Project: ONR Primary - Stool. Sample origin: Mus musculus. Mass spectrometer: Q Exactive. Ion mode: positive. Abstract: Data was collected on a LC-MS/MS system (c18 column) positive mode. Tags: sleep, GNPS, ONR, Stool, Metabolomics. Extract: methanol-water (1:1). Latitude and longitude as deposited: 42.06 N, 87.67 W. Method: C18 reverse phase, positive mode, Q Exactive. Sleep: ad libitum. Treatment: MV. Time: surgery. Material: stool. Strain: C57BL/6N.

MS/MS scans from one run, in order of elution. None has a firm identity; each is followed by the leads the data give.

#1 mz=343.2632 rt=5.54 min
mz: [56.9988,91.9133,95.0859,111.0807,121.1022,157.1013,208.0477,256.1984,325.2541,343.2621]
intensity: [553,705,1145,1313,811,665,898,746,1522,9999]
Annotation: Best ion formula, uncertain: C23H35O2+. This ion alone may not settle the call.

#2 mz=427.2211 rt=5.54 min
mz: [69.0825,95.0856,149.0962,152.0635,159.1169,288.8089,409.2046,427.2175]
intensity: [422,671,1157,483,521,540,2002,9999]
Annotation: Low-mass fragments fit 159.1169 C12H15+, 149.0962 C10H13O+, 95.0856 C7H11+. No confident formula. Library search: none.

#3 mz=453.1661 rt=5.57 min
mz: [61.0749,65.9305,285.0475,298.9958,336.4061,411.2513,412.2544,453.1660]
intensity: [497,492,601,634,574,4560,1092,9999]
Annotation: Best ion formula, uncertain: C24H30KO6+. A better scan would help confirm this.

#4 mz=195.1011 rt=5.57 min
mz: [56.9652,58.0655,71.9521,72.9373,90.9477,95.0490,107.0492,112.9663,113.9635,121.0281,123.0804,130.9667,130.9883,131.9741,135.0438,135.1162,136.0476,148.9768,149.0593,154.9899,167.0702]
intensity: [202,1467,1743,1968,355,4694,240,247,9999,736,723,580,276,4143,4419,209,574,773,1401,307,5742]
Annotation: Ion C11H15O3+, likely [M+H]+ of C11H14O3; structure open.

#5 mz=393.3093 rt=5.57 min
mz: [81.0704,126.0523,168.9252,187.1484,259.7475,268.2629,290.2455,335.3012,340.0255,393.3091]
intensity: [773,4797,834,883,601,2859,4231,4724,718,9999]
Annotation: Likely Myristamidopropyl betaine, CCCCCCCCCCCCCC(=O)NCCC[N+](C)(C)CC(=O)[O-] or a close isomer (C21H42N2O3, [M+Na]+). Confidence 0.73.
Possible structures for C21H42N2O3 [M+Na]+ (probability): Myristamidopropyl betaine, CCCCCCCCCCCCCC(=O)NCCC[N+](C)(C)CC(=O)[O-], p=73% | not listed, p=27%
Annotated peaks: 81.0704 C6H9+ | 126.0523 C4H9NNaO2+ | 187.1484 C14H19+ | 268.2629 C17H34NO+ loss of C4H8NNaO2 | 290.2455 C17H33NNaO+ loss of C4H9NO2 | 335.3012 C19H40N2NaO+ loss of C2H2O2 | 393.3091 C21H42N2NaO3+ precursor

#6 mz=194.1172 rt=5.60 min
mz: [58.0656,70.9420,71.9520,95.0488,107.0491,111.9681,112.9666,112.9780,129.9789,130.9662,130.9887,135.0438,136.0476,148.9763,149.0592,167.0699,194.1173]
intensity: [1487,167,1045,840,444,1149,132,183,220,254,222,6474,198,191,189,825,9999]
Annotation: Ion C11H16NO2+, likely [M]+ of C11H16NO2; structure open. Confidence 0.79.
Possible structures for C11H16NO2 [M]+ (probability): (4-carboxyphenyl)methyl-trimethylazanium, C[N+](C)(C)Cc1ccc(C(=O)O)cc1, p=48% | (3-carboxyphenyl)methyl-trimethylazanium, C[N+](C)(C)Cc1cccc(C(=O)O)c1, p=3% | not listed, p=49%
Annotated peaks: 58.0656 C3H8N+ loss of C8H8O2 | 95.0488 C6H7O+ loss of C5H9NO | 107.0491 C7H7O+ loss of C4H9NO | 135.0438 C8H7O2+ loss of C3H9N | 194.1173 C11H16NO2+ precursor

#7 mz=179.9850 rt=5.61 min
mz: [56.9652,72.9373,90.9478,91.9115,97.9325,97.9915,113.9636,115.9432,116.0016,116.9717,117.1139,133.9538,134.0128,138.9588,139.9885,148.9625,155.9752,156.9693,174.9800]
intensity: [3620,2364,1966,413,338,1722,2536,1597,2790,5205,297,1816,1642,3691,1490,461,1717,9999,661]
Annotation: Probably not a sample metabolite as such: iron adduct ion, FeC5H6N3O+. Confidence 0.94.

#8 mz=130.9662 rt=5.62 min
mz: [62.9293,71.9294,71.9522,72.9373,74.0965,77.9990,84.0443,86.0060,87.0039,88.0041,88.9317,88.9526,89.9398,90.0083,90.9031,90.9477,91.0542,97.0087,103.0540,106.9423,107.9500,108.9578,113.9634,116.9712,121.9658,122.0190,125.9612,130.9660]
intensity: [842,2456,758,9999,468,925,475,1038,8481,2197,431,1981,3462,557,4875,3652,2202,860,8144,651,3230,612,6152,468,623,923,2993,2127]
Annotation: Reads as inorganic or metal-containing ion. Confidence 0.80.

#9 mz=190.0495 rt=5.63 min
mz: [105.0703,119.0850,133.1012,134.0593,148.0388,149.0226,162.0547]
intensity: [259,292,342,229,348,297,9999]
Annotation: [M+H]+ of C10H7NO3, probably Kynurenic acid, O=C(O)c1cc(=O)c2ccccc2[nH]1. Class: Quinolines and derivatives. Confidence 0.76.
Possible structures for C10H7NO3 [M+H]+ (probability): Kynurenic acid, O=C(O)c1cc(=O)c2ccccc2[nH]1, p=76% | 8-hydroxy-2-quinolinecarboxylic acid, O=C(O)c1ccc2cccc(O)c2n1, p=5% | not listed, p=19%
Annotated peaks: 162.0547 C9H8NO2+ loss of CO

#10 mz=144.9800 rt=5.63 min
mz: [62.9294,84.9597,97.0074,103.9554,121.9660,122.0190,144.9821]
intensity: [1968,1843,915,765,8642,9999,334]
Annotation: Reads as inorganic or metal-containing ion. Confidence 0.80.

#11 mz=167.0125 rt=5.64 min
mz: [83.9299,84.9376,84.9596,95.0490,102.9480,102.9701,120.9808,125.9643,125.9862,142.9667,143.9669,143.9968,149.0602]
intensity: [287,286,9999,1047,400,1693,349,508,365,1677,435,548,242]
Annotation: Reads as inorganic or metal-containing ion. Confidence 0.80.

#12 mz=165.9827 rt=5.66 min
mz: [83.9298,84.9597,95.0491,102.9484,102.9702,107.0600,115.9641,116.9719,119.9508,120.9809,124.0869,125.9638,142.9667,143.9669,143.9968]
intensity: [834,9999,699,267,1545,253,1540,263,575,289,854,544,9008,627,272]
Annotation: Reads as inorganic or metal-containing ion. Confidence 0.80.

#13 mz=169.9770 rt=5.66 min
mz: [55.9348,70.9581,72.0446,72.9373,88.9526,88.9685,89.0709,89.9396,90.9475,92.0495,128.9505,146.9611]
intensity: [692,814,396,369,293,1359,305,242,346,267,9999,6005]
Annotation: Reads as inorganic or metal-containing ion. Confidence 0.80.

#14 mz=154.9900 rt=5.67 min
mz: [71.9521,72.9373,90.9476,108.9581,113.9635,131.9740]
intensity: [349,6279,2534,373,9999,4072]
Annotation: Reads as inorganic or metal-containing ion. Confidence 0.80.

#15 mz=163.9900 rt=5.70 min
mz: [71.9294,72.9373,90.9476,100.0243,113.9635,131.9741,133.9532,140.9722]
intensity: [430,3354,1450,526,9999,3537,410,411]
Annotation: Reads as inorganic or metal-containing ion. Confidence 0.80.

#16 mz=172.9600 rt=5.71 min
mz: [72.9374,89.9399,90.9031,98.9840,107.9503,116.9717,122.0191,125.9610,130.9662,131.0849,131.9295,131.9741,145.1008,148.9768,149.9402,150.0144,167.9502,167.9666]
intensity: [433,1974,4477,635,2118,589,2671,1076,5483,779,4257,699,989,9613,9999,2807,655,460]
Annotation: Reads as inorganic or metal-containing ion. Confidence 0.80.

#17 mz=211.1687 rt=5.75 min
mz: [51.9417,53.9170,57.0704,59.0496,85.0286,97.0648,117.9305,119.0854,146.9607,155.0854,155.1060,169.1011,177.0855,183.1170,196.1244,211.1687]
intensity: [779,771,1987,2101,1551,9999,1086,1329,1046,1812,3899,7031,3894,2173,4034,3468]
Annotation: Ion C13H23O2+, likely [M+H]+ of C13H22O2; structure open.

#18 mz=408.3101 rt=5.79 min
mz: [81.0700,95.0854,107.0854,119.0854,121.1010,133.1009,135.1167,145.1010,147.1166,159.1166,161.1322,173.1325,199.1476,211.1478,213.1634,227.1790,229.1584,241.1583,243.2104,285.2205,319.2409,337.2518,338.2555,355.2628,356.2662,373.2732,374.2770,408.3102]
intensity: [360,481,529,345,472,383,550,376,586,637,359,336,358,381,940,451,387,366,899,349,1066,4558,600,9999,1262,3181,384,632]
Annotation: Tentatively 7alpha-hydroxy-3-oxo-5beta-cholan-24-oate, CC(CCC(=O)O)C1CCC2C3C(O)CC4CC(=O)CCC4(C)C3CCC12C or a related isomer (C24H38O4, [M+NH4]+). Confidence 0.68.
Possible structures for C24H38O4 [M+NH4]+ (probability): Apocholic acid, CC(CCC(=O)O)C1CCC2=C3CCC4CC(O)CCC4(C)C3CC(O)C21C, p=30% | 7alpha-hydroxy-3-oxo-5beta-cholan-24-oate, CC(CCC(=O)O)C1CCC2C3C(O)CC4CC(=O)CCC4(C)C3CCC12C, p=12% | not listed, p=58%
Annotated peaks: 95.0854 C7H11+ | 107.0854 C8H11+ | 121.1010 C9H13+ | 135.1167 C10H15+ | 147.1166 C11H15+ | 159.1166 C12H15+ | 213.1634 C16H21+ loss of C8H21NO4 | 243.2104 C18H27+ loss of C6H15NO4 | 319.2409 C24H31+ loss of H11NO4 | 337.2518 C24H33O+ loss of H9NO3 | 355.2628 C24H35O2+ loss of 2 H2O + NH3 | 373.2732 C24H37O3+ loss of H2O + NH3 | 408.3102 C24H42NO4+ precursor

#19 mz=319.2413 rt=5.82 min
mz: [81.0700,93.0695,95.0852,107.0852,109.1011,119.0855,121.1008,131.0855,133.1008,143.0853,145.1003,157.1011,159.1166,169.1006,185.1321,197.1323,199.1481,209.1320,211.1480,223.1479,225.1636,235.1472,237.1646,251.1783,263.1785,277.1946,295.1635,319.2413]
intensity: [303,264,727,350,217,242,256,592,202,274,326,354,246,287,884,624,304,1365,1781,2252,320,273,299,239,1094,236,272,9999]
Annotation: Best ion formula, uncertain: C24H31+. Confidence 0.72.
Annotated peaks: 81.0700 C6H9+ | 93.0695 C7H9+ | 95.0852 C7H11+ | 107.0852 C8H11+ | 109.1011 C8H13+ | 119.0855 C9H11+ | 121.1008 C9H13+ loss of C15H18 | 131.0855 C10H11+ loss of C14H20 | 133.1008 C10H13+ loss of C14H18 | 143.0853 C11H11+ loss of C13H20 | 145.1003 C11H13+ loss of C13H18 | 157.1011 C12H13+ loss of C12H18 | 159.1166 C12H15+ loss of C12H16 | 169.1006 C13H13+ loss of C11H18 | 185.1321 C14H17+ loss of C10H14 | 197.1323 C15H17+ loss of C9H14 | 199.1481 C15H19+ loss of C9H12 | 209.1320 C16H17+ loss of C8H14 | 211.1480 C16H19+ loss of C8H12 | 223.1479 C17H19+ loss of C7H12 | 225.1636 C17H21+ loss of C7H10 | 235.1472 C18H19+ loss of C6H12 | 237.1646 C18H21+ loss of C6H10 | 251.1783 C19H23+ loss of C5H8 | 263.1785 C20H23+ loss of C4H8 | 277.1946 C21H25+ loss of C3H6 | 319.2413 C24H31+ precursor
